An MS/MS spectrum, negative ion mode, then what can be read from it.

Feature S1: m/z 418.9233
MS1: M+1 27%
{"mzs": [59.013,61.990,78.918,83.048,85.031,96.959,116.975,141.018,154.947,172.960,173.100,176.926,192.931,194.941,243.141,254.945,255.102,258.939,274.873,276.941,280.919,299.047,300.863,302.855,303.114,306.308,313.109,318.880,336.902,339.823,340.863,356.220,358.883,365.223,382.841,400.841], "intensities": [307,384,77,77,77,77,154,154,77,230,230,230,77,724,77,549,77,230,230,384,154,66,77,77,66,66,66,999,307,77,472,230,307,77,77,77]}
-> Low-mass fragments fit 85.031 C4H5O2-, 59.013 C2H3O2-. No confident formula. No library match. RT 9.6 min.

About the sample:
Organism: Haliotis discus hannai
Mass spectrometer: ABI Sciex 5600 TripleTOF
Study design: Juvenile Pacific abalone were acclimated at 10 °C or 30 °C for 62 days, then exposed to acute 31 °C heat stress. Hepatopancreas metabolomes were compared before and after heat exposure to study metabolic adaptation to heat.
Material: hepatopancreas
Treatment: 31 °C acute heat for 3 hours
Acclimation: 30 °C for 62 days
Method: negative ion mode, HILIC
Sample: heat exposure: group H exposure to 31°C for 3hours
Project: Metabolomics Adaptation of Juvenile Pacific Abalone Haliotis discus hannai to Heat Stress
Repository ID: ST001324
